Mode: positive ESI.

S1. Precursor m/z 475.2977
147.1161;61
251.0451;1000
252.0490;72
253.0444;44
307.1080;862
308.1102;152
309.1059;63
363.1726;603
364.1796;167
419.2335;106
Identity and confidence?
Mass differences fit C4H8 to 419.2335. C28H44O4P+; most likely C28H43O4P as [M+H]+. No structure assigned. Likely class: Organic phosphoric acids and derivatives. Retention 6.8 min.
Ranked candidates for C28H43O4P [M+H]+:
  bis(2,4-ditert-butylphenyl) hydrogen phosphate, CC(C)(C)c1ccc(OP(=O)(O)Oc2ccc(C(C)(C)C)cc2C(C)(C)C)c(C(C)(C)C)c1: 0.30
  bis(2,6-ditert-butylphenyl) hydrogen phosphate, CC(C)(C)c1cccc(C(C)(C)C)c1OP(=O)(O)Oc1c(C(C)(C)C)cccc1C(C)(C)C: 0.07
  CC(C)(C)CC(C)(C)c1ccc(OP(=O)(O)Oc2ccc(C(C)(C)CC(C)(C)C)cc2)cc1: 0.04
  bis(3,5-ditert-butylphenyl) hydrogen phosphate, CC(C)(C)c1cc(OP(=O)(O)Oc2cc(C(C)(C)C)cc(C(C)(C)C)c2)cc(C(C)(C)C)c1: 0.03
  none of these: 0.56

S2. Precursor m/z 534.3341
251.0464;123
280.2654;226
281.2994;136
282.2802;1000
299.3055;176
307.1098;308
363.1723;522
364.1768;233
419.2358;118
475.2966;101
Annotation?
The ion is C30H49NO5P+. This scan alone may not settle the call. Retention 6.8 min.

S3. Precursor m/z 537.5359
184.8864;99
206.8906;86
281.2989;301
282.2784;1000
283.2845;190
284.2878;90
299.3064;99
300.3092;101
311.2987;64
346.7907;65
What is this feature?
Tentatively N-[2-(hexadecanoylamino)ethyl]hexadecanamide, CCCCCCCCCCCCCCCC(=O)NCCNC(=O)CCCCCCCCCCCCCCC or a related isomer (C34H68N2O2, [M+H]+). This scan alone may not settle the call. Retention 7.0 min.
Ranked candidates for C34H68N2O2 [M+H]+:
  N-[2-(hexadecanoylamino)ethyl]hexadecanamide, CCCCCCCCCCCCCCCC(=O)NCCNC(=O)CCCCCCCCCCCCCCC: 0.70
  none of these: 0.30

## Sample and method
Organism or sample type: Staphylococcus aureus
Instrument: impact
Time: 2.25 h
Strain: D592
Method: positive polarity, MS2
Medium: CA-MHB
Project: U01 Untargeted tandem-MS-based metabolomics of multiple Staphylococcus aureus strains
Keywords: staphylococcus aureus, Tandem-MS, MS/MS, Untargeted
